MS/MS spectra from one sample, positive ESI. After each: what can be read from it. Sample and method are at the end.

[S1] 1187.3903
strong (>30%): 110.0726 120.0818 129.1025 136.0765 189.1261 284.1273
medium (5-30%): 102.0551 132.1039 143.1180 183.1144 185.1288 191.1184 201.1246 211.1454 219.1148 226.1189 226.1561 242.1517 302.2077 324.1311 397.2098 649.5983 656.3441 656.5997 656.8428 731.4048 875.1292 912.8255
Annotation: By mass alone: 136.0765 C8H10NO+, 102.0551 C4H8NO2+. Commonly read as 136.0765 (tyrosine immonium), though other structures fit. Formula: undetermined. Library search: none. RT 6.5 min.

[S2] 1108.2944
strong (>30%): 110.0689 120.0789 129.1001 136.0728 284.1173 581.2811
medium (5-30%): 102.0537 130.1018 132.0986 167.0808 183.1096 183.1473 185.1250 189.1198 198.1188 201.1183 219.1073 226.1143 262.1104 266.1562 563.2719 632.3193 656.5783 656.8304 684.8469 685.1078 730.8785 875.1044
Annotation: By mass alone: 102.0537 C4H8NO2+. Formula: undetermined. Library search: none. RT 6.5 min.

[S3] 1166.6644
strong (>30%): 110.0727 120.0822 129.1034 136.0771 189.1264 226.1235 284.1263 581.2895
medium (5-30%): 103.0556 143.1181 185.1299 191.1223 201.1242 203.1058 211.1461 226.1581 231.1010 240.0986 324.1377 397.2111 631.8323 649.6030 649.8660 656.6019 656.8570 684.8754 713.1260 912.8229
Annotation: Formula: undetermined. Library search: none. RT 6.5 min.

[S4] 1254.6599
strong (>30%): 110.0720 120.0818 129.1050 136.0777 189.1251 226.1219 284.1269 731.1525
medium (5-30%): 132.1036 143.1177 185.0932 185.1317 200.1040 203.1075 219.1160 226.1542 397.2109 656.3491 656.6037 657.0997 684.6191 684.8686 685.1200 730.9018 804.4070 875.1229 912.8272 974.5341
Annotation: Formula: undetermined. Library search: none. RT 6.5 min.

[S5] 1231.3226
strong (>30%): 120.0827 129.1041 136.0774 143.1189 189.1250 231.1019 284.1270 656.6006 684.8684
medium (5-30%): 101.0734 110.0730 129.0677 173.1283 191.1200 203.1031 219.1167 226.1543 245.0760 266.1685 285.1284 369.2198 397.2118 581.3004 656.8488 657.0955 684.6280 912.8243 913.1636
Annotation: By mass alone: 143.1189 C7H15N2O+. Formula: undetermined. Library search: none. RT 6.5 min.

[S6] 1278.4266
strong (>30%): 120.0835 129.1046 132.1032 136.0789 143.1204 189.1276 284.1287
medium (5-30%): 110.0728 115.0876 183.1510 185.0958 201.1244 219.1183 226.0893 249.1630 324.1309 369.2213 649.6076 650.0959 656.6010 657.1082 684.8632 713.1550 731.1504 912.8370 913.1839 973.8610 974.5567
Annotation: By mass alone: 115.0876 C5H11N2O+. Formula: undetermined. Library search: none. RT 6.6 min.

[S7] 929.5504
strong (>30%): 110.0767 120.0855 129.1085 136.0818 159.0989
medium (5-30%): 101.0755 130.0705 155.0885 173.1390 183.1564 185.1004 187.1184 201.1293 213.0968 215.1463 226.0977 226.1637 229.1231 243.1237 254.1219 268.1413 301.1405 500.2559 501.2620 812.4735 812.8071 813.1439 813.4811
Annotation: Tentative composition C42H88N2NaO14P2+. Another ion of the same compound would help confirm this. RT 6.6 min.

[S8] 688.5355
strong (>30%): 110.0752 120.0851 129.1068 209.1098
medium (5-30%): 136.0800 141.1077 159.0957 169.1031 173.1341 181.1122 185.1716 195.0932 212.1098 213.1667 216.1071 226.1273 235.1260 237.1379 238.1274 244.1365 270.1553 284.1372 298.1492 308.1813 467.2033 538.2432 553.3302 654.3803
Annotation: Formula: undetermined. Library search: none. RT 6.6 min.

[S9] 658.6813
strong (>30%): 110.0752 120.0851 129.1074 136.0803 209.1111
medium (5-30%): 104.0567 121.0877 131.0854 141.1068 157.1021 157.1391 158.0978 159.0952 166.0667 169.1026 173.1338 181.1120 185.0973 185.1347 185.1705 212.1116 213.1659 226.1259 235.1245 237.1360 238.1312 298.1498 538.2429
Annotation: By mass alone: 157.1021 C12H13+, 131.0854 C10H11+. Formula: undetermined. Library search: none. RT 6.6 min.

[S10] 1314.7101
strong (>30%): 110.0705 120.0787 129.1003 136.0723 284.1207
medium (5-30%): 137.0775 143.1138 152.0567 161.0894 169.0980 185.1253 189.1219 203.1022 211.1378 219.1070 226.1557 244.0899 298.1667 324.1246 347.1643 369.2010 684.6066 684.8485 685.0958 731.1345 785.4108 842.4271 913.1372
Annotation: Formula: undetermined. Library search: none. RT 6.8 min.

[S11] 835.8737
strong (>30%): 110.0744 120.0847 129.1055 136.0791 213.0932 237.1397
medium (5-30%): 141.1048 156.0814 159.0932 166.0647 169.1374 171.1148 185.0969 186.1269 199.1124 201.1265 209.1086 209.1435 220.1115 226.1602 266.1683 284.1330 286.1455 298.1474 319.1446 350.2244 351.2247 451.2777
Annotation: By mass alone: 156.0814 C11H10N+. Formula: undetermined. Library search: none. RT 6.8 min.

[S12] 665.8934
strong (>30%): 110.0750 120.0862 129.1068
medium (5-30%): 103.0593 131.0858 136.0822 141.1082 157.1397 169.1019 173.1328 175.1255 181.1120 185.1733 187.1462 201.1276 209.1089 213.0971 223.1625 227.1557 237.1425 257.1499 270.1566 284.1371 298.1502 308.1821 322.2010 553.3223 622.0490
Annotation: By mass alone: 173.1328 C13H17+, 169.1019 C13H13+, 131.0858 C10H11+. Formula: undetermined. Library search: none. RT 6.9 min.

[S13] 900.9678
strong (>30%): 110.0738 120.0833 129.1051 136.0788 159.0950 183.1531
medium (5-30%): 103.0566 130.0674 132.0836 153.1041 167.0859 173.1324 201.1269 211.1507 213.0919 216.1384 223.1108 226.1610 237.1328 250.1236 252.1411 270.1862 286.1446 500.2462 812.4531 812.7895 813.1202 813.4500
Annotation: By mass alone: 173.1324 C13H17+. Formula: undetermined. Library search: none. RT 6.9 min.

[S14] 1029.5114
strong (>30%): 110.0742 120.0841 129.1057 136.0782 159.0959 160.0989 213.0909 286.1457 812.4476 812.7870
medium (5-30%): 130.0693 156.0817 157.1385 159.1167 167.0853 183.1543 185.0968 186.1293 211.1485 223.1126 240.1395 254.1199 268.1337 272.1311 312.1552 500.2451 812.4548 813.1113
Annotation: By mass alone: 159.1167 C12H15+, 156.0817 C11H10N+. Formula: undetermined. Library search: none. RT 6.9 min.

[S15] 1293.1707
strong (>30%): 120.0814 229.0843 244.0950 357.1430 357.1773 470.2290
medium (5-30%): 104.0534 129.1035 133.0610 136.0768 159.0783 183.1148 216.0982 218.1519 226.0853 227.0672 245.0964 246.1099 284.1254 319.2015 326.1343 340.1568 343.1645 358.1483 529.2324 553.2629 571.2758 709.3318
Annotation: By mass alone: 136.0768 C8H10NO+. Commonly read as 136.0768 (tyrosine immonium), though other structures fit. Formula: undetermined. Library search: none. RT 6.9 min.

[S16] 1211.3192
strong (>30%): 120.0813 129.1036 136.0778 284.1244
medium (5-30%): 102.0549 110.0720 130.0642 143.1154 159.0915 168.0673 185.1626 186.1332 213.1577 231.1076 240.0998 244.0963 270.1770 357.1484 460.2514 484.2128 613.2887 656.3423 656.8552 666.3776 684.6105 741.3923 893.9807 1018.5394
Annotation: By mass alone: 102.0549 C4H8NO2+. Formula: undetermined. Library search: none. RT 6.9 min.

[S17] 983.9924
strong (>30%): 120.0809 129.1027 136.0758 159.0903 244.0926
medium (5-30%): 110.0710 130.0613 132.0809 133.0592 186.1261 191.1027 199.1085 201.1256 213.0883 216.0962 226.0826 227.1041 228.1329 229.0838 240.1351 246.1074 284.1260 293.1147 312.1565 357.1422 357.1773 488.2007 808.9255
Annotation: By mass alone: 132.0809 C9H10N+. Formula: undetermined. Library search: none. RT 7.0 min.

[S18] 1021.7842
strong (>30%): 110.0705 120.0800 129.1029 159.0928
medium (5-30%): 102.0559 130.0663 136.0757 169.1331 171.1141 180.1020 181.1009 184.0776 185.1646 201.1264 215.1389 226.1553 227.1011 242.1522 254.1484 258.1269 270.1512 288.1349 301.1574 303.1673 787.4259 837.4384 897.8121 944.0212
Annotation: By mass alone: 102.0559 C4H8NO2+. Formula: undetermined. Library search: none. RT 7.0 min.

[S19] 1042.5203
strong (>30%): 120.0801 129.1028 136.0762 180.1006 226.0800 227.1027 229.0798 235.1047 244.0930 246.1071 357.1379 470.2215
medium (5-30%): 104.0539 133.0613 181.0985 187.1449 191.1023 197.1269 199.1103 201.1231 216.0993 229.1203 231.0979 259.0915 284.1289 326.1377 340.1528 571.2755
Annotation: Formula: undetermined. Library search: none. RT 7.0 min.

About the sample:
Sample origin: Homo sapiens
Instrument: maXis
Study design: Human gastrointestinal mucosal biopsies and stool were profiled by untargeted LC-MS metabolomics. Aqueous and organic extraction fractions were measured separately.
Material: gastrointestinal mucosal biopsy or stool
Method: aqueous extract, maXis
Title: Human dataset
Keywords: Human, Gastrointestinal tract
